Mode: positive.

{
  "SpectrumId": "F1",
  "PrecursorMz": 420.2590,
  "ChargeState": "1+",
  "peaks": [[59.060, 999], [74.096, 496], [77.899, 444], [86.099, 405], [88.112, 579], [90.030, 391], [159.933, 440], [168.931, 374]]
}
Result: Best ion formula, uncertain: C20H38NO8+. This scan alone may not settle the call. Some main peaks are unassigned, so the spectrum may be mixed. Elutes at 26.4 min. Energy setting: 30.

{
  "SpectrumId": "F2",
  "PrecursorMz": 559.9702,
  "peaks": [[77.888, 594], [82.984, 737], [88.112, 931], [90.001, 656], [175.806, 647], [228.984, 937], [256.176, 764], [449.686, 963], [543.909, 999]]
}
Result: Reads as inorganic or metal-containing ion. The spectrum may be mixed. Elutes at 26.4 min. Energy setting: 30.

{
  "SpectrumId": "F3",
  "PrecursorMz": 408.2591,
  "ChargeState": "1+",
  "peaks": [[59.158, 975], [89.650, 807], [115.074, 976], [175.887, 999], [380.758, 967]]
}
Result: Best ion formula, uncertain: C19H38NO8+. This scan alone may not settle the call. Some main peaks are unassigned, so the spectrum may be mixed. Elutes at 26.4 min. Energy setting: 30.

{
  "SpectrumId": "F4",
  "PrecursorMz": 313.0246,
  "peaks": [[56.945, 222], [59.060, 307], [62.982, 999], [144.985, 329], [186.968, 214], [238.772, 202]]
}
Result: Reads as inorganic or metal-containing ion. The spectrum may be mixed. Elutes at 26.4 min. Energy setting: 30.

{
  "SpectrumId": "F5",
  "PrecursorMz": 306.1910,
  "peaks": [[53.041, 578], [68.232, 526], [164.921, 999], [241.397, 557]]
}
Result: Best ion formula, uncertain: C14H28NO6+. This ion alone may not settle the call. Some main peaks are unassigned, so the spectrum may be mixed. Elutes at 26.4 min. Energy setting: 30.

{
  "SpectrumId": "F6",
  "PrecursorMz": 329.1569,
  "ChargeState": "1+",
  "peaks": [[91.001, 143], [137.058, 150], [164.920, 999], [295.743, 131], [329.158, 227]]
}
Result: Best ion formula, uncertain: C14H26NaO7+. This ion alone may not settle the call. Some main peaks are unassigned, so the spectrum may be mixed. The spectrum may be mixed. Elutes at 26.4 min. Energy setting: 30.

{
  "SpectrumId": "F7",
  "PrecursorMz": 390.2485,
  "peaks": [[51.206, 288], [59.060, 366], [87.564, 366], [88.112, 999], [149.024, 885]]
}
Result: Best ion formula, uncertain: C19H36NO7+. This scan alone may not settle the call. Elutes at 26.4 min. Energy setting: 30.
Fragment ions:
88.112 C5H14N+
149.024 C8H5O3+

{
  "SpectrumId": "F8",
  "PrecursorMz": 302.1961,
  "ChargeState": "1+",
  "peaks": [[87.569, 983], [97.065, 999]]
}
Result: Likely formula C15H24O5 ([M+NH4]+, ion C15H28NO5+). This scan alone may not settle the call. Elutes at 26.4 min. Energy setting: 30.
Fragment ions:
97.065 C6H9O+

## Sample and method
Sample origin: Caenorhabditis elegans
Instrument: Thermo Orbitrap ID-X Tribrid
Study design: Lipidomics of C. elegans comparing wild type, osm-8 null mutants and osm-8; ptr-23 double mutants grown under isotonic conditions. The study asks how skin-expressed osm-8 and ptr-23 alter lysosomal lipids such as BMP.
Medium: NGM plates with OP50, 51 mM NaCl
Time: day 1 adult
Method: positive mode lipidomics, C18
Material: whole worms (day 1 adults)
Genotype: osm-8(dr170) mutant
Dataset: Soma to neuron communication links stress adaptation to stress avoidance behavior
